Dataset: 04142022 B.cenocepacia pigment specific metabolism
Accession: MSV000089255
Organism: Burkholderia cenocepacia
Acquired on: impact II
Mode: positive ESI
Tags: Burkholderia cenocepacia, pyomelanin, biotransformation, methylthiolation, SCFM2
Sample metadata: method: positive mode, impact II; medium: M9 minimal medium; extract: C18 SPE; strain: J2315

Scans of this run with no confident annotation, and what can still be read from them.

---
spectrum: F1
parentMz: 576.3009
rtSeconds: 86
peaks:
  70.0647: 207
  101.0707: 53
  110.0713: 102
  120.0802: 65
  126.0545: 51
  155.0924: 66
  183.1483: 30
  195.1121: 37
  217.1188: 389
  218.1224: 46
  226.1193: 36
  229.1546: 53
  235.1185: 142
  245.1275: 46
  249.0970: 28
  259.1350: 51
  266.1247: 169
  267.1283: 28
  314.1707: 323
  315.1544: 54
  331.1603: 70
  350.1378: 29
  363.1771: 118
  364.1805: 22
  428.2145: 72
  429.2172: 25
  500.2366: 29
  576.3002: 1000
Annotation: Best ion formula, uncertain: C23H42N7O10+. The call may need more than this one scan.
Peak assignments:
  576.3002 C23H42N7O10+ precursor
  363.1771 C18H25N3O5+•
  315.1544 C14H23N2O6+
  266.1247 C11H16N5O3+
  245.1275 C14H17N2O2+
  235.1185 C11H15N4O2+
  229.1546 C11H21N2O3+
  195.1121 C10H15N2O2+
  183.1483 C10H19N2O+
  155.0924 C6H11N4O+
  126.0545 C6H8NO2+
  120.0802 C8H10N+
  110.0713 C5H8N3+
  101.0707 C4H9N2O+
  70.0647 C4H8N+

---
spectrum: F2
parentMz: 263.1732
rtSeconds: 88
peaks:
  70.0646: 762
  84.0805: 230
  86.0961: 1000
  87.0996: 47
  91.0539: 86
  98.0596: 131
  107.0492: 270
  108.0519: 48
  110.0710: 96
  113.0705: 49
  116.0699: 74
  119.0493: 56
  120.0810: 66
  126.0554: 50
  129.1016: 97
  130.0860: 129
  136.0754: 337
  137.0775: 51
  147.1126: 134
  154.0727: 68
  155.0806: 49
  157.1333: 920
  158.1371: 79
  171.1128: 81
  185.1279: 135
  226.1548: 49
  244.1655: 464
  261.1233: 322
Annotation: By mass alone: 171.1128 C8H15N2O2+, 157.1333 C8H17N2O+, 147.1126 C6H15N2O2+, 136.0754 C8H10NO+, 130.0860 C6H12NO2+, 129.1016 C6H13N2O+, 116.0699 C5H10NO2+, 98.0596 C5H8NO+, 91.0539 C7H7+, 86.0961 C5H12N+, 84.0805 C5H10N+, 70.0646 C4H8N+. Commonly read as 136.0754 (tyrosine immonium), 86.0961 (leucine or isoleucine immonium), 84.0805 (lysine or pipecolate immonium), though other structures fit.

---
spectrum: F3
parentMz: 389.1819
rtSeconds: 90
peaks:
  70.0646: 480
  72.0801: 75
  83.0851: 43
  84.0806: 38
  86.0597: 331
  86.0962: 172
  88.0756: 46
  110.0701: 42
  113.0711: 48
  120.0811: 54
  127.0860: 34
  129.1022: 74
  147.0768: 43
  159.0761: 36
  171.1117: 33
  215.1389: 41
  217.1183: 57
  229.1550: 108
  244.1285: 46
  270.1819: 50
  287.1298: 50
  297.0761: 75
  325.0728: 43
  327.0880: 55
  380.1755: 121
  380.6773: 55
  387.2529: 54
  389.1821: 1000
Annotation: By mass alone: 159.0761 C6H11N2O3+, 129.1022 C6H13N2O+, 127.0860 C6H11N2O+, 120.0811 C8H10N+, 113.0711 C5H9N2O+, 88.0756 C4H10NO+, 86.0962 C5H12N+, 86.0597 C4H8NO+, 84.0806 C5H10N+, 83.0851 C6H11+, 72.0801 C4H10N+, 70.0646 C4H8N+. Commonly read as 86.0962 (leucine or isoleucine immonium), 70.0646 (proline immonium), though other structures fit. Candidate ion formulas, none certain: C19H25N4O5+, score 0.17.

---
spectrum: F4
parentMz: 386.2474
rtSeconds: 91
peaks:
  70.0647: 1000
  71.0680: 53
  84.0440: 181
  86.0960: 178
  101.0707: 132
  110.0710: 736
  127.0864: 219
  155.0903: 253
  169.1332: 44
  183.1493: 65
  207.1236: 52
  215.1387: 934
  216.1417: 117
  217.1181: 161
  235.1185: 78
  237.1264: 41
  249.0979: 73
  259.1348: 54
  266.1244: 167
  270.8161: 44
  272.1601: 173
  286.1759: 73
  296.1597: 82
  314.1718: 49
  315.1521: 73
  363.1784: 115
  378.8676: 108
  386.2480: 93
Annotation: Likely formula C18H32N4O5 ([M+H]+, ion C18H33N4O5+). What was isolated is the M+1 isotope of that ion.

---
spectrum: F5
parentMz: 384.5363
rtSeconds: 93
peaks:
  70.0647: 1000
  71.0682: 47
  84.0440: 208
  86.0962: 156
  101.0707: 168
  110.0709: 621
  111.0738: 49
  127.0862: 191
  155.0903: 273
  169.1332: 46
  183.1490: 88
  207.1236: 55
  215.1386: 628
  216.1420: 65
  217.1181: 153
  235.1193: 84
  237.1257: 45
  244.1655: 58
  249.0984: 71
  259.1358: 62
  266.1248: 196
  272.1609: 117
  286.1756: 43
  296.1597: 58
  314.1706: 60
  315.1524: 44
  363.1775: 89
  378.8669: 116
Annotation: By mass alone: 127.0862 C6H11N2O+, 110.0709 C5H8N3+, 101.0707 C4H9N2O+, 86.0962 C5H12N+, 84.0440 C4H6NO+, 70.0647 C4H8N+. Commonly read as 110.0709 (histidine immonium), 86.0962 (leucine or isoleucine immonium), 84.0440 (glutamate or glutamine fragment), though other structures fit.

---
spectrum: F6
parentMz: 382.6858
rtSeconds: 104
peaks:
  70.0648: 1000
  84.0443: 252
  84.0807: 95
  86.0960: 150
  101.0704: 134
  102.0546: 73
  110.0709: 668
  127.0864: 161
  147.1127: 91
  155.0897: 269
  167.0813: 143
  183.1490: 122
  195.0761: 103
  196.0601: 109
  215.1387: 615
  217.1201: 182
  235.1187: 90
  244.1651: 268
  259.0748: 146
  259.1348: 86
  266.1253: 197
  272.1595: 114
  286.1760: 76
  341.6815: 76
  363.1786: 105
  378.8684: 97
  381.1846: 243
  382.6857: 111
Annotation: By mass alone: 167.0813 C8H11N2O2+, 147.1127 C6H15N2O2+, 127.0864 C6H11N2O+, 110.0709 C5H8N3+, 102.0546 C4H8NO2+, 101.0704 C4H9N2O+, 86.0960 C5H12N+, 84.0807 C5H10N+, 84.0443 C4H6NO+, 70.0648 C4H8N+. Commonly read as 110.0709 (histidine immonium), 86.0960 (leucine or isoleucine immonium), 84.0443 (glutamate or glutamine fragment), though other structures fit.

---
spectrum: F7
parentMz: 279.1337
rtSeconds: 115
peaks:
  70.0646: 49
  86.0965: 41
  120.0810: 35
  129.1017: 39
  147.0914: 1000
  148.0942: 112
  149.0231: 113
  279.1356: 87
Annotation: Likely alpha-ribazole, Cc1cc2ncn(C3OC(CO)C(O)C3O)c2cc1C (C14H18N2O4, [M+H]+).
Ranked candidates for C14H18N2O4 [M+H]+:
  0.81 alpha-ribazole, Cc1cc2ncn(C3OC(CO)C(O)C3O)c2cc1C
  0.19 something else
Peak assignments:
  279.1356 C14H19N2O4+ precursor
  149.0231 C8H5O3+
  147.0914 C9H11N2+
  86.0965 C5H12N+
  70.0646 C4H8N+

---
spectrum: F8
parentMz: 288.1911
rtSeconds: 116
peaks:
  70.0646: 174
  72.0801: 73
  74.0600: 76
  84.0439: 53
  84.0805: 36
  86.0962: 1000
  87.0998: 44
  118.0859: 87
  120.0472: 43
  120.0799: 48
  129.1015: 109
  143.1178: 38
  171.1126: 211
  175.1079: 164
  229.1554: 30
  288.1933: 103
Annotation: Tentatively Ile-Gly-Val, CCC(C)C(N)C(=O)NCC(=O)NC(C(=O)O)C(C)C or a related isomer (C13H25N3O4, [M+H]+).
Ranked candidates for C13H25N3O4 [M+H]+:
  0.55 Ile-Gly-Val, CCC(C)C(N)C(=O)NCC(=O)NC(C(=O)O)C(C)C
  0.06 Leu-Gly-Val, CC(C)CC(N)C(=O)NCC(=O)NC(C(=O)O)C(C)C
  0.39 something else
Peak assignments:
  288.1933 C13H26N3O4+ precursor
  175.1079 C7H15N2O3+
  171.1126 C8H15N2O2+
  129.1015 C6H13N2O+
  120.0799 C8H10N+
  118.0859 C5H12NO2+
  86.0962 C5H12N+
  84.0439 C4H6NO+
  74.0600 C3H8NO+
  72.0801 C4H10N+
  70.0646 C4H8N+

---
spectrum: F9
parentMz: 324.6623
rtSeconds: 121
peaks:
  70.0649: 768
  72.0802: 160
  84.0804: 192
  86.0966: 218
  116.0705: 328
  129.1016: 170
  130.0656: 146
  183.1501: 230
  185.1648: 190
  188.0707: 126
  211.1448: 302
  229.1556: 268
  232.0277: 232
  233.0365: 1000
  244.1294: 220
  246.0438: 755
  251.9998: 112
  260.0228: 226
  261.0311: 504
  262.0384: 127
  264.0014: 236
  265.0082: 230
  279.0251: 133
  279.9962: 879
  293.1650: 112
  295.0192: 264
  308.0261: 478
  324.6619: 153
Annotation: By mass alone: 116.0705 C5H10NO2+, 86.0966 C5H12N+, 84.0804 C5H10N+, 72.0802 C4H10N+, 70.0649 C4H8N+. Commonly read as 86.0966 (leucine or isoleucine immonium), 84.0804 (lysine or pipecolate immonium), 70.0649 (proline immonium), though other structures fit.

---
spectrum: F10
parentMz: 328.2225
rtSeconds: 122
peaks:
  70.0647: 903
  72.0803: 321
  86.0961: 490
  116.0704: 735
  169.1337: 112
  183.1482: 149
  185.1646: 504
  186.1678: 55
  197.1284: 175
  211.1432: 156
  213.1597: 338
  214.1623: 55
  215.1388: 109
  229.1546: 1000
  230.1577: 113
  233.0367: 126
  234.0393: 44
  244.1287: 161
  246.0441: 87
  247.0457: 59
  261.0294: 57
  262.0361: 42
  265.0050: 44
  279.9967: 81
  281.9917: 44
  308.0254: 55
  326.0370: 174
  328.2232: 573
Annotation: Tentatively Leu-Val-Pro, CC(C)CC(N)C(=O)NC(C(=O)N1CCCC1C(=O)O)C(C)C or a related isomer (C16H29N3O4, [M+H]+). Class: Carboxylic acids and derivatives.
Ranked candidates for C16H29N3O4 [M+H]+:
  0.14 Ile-Val-Pro, CCC(C)C(N)C(=O)NC(C(=O)N1CCCC1C(=O)O)C(C)C
  0.06 Leu-Val-Pro, CC(C)CC(N)C(=O)NC(C(=O)N1CCCC1C(=O)O)C(C)C
  0.06 Val-Ile-Pro, CCC(C)C(NC(=O)C(N)C(C)C)C(=O)N1CCCC1C(=O)O
  0.74 something else
Peak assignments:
  328.2232 C16H30N3O4+ precursor
  244.1287 C10H18N3O4+ loss of C6H12
  229.1546 C11H21N2O3+ loss of C5H9NO
  215.1388 C10H19N2O3+
  213.1597 C11H21N2O2+
  211.1432 C11H19N2O2+
  197.1284 C10H17N2O2+
  185.1646 C10H21N2O+
  183.1482 C10H19N2O+
  169.1337 C9H17N2O+
  116.0704 C5H10NO2+
  86.0961 C5H12N+
  72.0803 C4H10N+
  70.0647 C4H8N+

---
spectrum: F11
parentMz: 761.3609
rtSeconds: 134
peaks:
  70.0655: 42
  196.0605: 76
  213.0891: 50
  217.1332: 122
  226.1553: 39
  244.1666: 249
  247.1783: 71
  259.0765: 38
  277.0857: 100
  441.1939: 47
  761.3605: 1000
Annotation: Best ion formula, uncertain: C29H54N8NaO14+. Another ion of the same compound would help confirm this.
Peak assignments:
  761.3605 C29H54N8NaO14+ precursor
  244.1666 C14H23NNaO+
  217.1332 C13H17N2O+
  70.0655 C4H8N+

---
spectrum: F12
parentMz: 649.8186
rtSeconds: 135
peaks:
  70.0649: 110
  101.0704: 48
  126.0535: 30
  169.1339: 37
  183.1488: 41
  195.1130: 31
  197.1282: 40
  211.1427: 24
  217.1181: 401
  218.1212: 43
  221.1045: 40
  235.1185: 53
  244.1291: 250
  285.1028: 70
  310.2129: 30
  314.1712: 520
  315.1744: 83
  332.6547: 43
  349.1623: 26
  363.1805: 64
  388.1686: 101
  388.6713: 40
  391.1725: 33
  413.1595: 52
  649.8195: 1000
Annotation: By mass alone: 101.0704 C4H9N2O+, 70.0649 C4H8N+. Commonly read as 70.0649 (proline immonium), though other structures fit.

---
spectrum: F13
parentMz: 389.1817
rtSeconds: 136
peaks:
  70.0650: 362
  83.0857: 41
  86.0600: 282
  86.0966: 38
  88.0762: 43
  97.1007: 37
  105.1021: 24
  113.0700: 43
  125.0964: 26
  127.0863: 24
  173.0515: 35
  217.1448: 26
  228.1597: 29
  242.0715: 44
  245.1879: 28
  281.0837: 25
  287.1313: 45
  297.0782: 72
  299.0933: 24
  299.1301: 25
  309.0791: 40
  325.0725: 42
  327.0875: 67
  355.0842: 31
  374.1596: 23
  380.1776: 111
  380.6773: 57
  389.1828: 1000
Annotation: By mass alone: 127.0863 C6H11N2O+, 125.0964 C8H13O+, 105.1021 C4H13N2O+, 97.1007 C7H13+, 86.0966 C5H12N+, 86.0600 C4H8NO+, 83.0857 C6H11+, 70.0650 C4H8N+. Commonly read as 70.0650 (proline immonium), though other structures fit.

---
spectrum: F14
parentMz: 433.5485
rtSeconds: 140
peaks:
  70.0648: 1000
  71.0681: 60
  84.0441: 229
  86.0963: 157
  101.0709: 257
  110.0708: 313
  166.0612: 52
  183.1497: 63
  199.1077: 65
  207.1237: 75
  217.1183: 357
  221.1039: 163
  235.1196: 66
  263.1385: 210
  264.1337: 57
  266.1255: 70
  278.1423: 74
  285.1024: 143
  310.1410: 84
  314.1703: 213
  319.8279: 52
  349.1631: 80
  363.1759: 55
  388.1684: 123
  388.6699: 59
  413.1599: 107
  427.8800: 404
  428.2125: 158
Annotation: By mass alone: 110.0708 C5H8N3+, 101.0709 C4H9N2O+, 86.0963 C5H12N+, 84.0441 C4H6NO+, 70.0648 C4H8N+. Commonly read as 110.0708 (histidine immonium), 86.0963 (leucine or isoleucine immonium), 84.0441 (glutamate or glutamine fragment), though other structures fit.

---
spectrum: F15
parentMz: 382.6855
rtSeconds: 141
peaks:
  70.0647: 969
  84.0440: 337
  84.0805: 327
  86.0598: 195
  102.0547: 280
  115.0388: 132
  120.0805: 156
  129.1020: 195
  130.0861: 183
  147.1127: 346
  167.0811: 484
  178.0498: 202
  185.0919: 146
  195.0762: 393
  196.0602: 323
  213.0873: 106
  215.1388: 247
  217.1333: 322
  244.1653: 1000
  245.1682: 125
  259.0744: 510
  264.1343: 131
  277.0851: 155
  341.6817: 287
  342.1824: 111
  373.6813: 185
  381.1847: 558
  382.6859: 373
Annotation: By mass alone: 167.0811 C8H11N2O2+, 147.1127 C6H15N2O2+, 130.0861 C6H12NO2+, 129.1020 C6H13N2O+, 120.0805 C8H10N+, 115.0388 C5H7O3+, 102.0547 C4H8NO2+, 86.0598 C4H8NO+, 84.0805 C5H10N+, 84.0440 C4H6NO+, 70.0647 C4H8N+. Commonly read as 120.0805 (phenylalanine immonium), 84.0805 (lysine or pipecolate immonium), 84.0440 (glutamate or glutamine fragment), though other structures fit.

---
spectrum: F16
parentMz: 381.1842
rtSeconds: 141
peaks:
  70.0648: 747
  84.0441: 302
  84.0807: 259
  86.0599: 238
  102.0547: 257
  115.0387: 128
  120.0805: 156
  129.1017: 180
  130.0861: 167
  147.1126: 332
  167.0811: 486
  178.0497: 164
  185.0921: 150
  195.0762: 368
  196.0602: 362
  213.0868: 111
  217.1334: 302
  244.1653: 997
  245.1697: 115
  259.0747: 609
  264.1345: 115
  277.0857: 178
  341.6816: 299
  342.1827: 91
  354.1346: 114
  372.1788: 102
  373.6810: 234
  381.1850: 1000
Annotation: By mass alone: 167.0811 C8H11N2O2+, 147.1126 C6H15N2O2+, 130.0861 C6H12NO2+, 129.1017 C6H13N2O+, 120.0805 C8H10N+, 115.0387 C5H7O3+, 102.0547 C4H8NO2+, 86.0599 C4H8NO+, 84.0807 C5H10N+, 84.0441 C4H6NO+, 70.0648 C4H8N+. Commonly read as 120.0805 (phenylalanine immonium), 84.0807 (lysine or pipecolate immonium), 84.0441 (glutamate or glutamine fragment), though other structures fit.

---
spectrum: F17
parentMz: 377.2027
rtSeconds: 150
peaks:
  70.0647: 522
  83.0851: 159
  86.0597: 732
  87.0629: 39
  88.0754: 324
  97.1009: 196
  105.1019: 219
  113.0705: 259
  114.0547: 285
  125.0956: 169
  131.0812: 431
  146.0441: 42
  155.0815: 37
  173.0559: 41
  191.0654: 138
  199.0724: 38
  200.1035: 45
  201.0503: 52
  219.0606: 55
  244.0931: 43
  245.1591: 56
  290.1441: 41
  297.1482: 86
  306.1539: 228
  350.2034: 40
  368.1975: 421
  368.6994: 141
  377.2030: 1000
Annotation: Candidate ion formulas, none certain: C15H29N4O7+, score 0.50. The first would be C15H28N4O7 as [M+H]+. If C15H29N4O7+: main product ions: 306.1539 C13H24NO7+, 244.0931 C9H14N3O5+, 219.0606 C7H11N2O6+, 201.0503 C7H9N2O5+, 191.0654 C6H11N2O5+, 173.0559 C6H9N2O4+, 155.0815 C7H11N2O2+, 146.0441 C5H8NO4+, 131.0812 C5H11N2O2+, 125.0956 C8H13O+, 114.0547 C5H8NO2+, 113.0705 C5H9N2O+, 105.1019 C4H13N2O+, 97.1009 C7H13+, 88.0754 C4H10NO+, 86.0597 C4H8NO+, 83.0851 C6H11+, 70.0647 C4H8N+.

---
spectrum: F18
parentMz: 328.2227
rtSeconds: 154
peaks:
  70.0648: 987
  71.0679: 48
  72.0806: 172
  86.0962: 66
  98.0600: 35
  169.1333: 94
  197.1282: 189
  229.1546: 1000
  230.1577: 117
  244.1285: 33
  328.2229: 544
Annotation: Tentatively Diprotin B, CC(C)CC(NC(=O)C1CCCN1C(=O)C(N)C(C)C)C(=O)O or a related isomer (C16H29N3O4, [M+H]+).
Ranked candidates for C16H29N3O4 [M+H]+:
  0.30 Diprotin B, CC(C)CC(NC(=O)C1CCCN1C(=O)C(N)C(C)C)C(=O)O
  0.11 CCC(C)C(NC(=O)C1CCCN1C(=O)C(N)C(C)C)C(=O)O
  0.59 something else
Peak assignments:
  328.2229 C16H30N3O4+ precursor
  229.1546 C11H21N2O3+ loss of C5H9NO
  197.1282 C10H17N2O2+
  169.1333 C9H17N2O+
  86.0962 C5H12N+
  72.0806 C4H10N+
  70.0648 C4H8N+

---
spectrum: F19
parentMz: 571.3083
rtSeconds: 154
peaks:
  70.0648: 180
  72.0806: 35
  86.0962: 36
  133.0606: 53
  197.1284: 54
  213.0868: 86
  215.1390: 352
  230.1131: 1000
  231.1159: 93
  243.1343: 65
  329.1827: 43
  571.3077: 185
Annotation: Best ion formula, uncertain: C25H43N6O9+. This scan alone may not settle the call.
Ranked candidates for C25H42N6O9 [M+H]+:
  0.24 CCC(C)C(NC(=O)C(N)CCC(=O)O)C(=O)NC(C(=O)N1CCCC1C(=O)NC(CC(N)=O)C(=O)O)C(C)C
  0.76 something else
Peak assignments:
  571.3077 C25H43N6O9+ precursor
  230.1131 C9H16N3O4+
  215.1390 C10H19N2O3+
  213.0868 C9H13N2O4+
  197.1284 C10H17N2O2+
  133.0606 C4H9N2O3+
  70.0648 C4H8N+
